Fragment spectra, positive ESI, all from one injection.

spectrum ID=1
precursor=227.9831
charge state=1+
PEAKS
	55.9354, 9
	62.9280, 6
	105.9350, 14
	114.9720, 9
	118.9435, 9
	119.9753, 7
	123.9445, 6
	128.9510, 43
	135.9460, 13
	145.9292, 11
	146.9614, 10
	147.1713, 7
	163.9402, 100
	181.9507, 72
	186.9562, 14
Reads as inorganic or metal-containing ion. (p = 0.80). It comes off at 1161 s.

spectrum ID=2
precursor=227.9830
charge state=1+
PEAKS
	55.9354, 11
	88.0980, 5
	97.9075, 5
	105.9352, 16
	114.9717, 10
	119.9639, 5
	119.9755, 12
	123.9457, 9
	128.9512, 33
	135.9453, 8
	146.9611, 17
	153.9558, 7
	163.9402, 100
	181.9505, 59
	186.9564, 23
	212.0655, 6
Reads as inorganic or metal-containing ion. (p = 0.80). It comes off at 1170 s.

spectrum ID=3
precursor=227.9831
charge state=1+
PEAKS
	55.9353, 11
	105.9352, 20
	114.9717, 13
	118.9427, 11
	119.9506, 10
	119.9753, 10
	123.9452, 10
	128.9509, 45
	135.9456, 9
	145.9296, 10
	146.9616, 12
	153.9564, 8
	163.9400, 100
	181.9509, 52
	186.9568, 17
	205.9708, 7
Reads as inorganic or metal-containing ion. (p = 0.80). It comes off at 1171 s.

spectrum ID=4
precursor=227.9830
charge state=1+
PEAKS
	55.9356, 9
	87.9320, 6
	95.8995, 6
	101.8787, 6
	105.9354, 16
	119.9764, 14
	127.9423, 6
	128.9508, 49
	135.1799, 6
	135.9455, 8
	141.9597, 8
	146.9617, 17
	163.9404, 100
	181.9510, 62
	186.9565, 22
Reads as inorganic or metal-containing ion. (p = 0.80). It comes off at 1179 s.

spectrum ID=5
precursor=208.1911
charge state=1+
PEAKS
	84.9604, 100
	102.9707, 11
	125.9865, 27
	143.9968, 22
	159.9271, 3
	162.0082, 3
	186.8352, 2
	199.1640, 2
Tentative composition C10H26NO3+. The call may need more than this one scan. Some main peaks are unassigned, so the spectrum may be mixed. It comes off at 1180 s.

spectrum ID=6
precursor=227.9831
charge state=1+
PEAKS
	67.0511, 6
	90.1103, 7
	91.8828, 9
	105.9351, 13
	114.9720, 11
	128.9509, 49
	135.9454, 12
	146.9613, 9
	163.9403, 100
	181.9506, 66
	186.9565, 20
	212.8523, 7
Reads as inorganic or metal-containing ion. (p = 0.80). It comes off at 1181 s.

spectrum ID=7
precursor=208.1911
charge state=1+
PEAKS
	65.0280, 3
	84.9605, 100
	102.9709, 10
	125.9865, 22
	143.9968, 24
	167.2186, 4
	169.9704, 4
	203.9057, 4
Tentative composition C10H26NO3+. The call may need more than this one scan. Some main peaks are unassigned, so the spectrum may be mixed. It comes off at 1183 s.

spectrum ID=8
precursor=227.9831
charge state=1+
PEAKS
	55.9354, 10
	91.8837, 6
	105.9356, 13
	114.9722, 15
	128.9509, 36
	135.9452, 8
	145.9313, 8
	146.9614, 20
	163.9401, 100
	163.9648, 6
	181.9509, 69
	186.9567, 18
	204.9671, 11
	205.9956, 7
Reads as inorganic or metal-containing ion. (p = 0.80). It comes off at 1185 s.

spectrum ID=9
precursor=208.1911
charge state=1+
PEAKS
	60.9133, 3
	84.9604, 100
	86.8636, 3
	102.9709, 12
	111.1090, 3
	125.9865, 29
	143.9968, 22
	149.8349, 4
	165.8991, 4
Tentative composition C10H26NO3+. The call may need more than this one scan. Some main peaks are unassigned, so the spectrum may be mixed. It comes off at 1185 s.

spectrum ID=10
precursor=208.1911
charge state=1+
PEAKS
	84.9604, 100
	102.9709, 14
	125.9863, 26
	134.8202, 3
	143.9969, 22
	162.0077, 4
Tentative composition C10H26NO3+. The call may need more than this one scan. Some main peaks are unassigned, so the spectrum may be mixed. It comes off at 1186 s.

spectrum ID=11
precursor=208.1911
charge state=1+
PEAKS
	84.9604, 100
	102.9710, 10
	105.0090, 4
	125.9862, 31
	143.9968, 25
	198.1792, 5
Tentative composition C10H26NO3+. The call may need more than this one scan. Some main peaks are unassigned, so the spectrum may be mixed. It comes off at 1188 s.

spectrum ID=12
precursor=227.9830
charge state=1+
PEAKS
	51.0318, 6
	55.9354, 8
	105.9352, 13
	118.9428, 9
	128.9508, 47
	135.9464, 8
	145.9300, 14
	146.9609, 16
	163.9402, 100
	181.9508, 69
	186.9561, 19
Reads as inorganic or metal-containing ion. (p = 0.80). It comes off at 1194 s.

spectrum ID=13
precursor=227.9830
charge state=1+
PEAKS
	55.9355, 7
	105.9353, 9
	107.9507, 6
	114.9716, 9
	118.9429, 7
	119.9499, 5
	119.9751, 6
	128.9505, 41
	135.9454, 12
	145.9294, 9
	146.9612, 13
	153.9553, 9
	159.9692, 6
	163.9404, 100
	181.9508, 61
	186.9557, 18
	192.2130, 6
Reads as inorganic or metal-containing ion. (p = 0.80). It comes off at 1196 s.

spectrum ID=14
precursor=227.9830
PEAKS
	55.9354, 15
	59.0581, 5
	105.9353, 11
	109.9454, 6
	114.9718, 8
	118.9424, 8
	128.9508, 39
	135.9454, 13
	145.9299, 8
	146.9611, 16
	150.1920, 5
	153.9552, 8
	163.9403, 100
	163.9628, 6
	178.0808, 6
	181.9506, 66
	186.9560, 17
Reads as inorganic or metal-containing ion. (p = 0.80). It comes off at 1197 s.

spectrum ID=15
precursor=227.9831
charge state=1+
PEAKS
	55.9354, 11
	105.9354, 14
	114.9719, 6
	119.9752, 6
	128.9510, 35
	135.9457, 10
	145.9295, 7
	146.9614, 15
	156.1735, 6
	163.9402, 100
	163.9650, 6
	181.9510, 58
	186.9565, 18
Reads as inorganic or metal-containing ion. (p = 0.80). It comes off at 1202 s.

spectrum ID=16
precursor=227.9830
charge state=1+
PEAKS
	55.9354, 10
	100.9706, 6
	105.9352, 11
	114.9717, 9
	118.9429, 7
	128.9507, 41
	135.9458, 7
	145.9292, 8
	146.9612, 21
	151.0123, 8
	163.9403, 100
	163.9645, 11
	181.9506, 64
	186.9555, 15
Reads as inorganic or metal-containing ion. (p = 0.80). It comes off at 1203 s.

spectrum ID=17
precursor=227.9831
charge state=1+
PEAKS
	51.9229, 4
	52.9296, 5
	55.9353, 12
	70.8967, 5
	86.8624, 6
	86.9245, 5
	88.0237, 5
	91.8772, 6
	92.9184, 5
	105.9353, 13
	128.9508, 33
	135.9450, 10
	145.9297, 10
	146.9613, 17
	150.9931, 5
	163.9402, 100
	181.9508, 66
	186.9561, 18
Reads as inorganic or metal-containing ion. (p = 0.80). It comes off at 1206 s.

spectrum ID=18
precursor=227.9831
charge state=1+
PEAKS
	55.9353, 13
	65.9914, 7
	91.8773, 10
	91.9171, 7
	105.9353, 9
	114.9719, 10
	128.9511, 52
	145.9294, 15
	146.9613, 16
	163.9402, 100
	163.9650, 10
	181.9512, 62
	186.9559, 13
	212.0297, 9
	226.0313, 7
Reads as inorganic or metal-containing ion. (p = 0.80). It comes off at 1214 s.

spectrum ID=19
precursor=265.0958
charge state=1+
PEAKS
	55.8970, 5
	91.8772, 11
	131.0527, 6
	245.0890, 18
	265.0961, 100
Tentatively FC(F)(F)C1=CN2CC(c3ccccc3)N=C2C=C1 (C14H11F3N2, [M+H]+). It comes off at 1218 s.

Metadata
Species: Streptomyces coelicolor
Instrument: Diones UltiMate 3000
Study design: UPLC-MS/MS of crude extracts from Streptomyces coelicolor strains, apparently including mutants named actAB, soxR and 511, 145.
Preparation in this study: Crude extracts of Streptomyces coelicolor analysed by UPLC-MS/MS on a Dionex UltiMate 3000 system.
Dataset: Streptomyces data August 2019
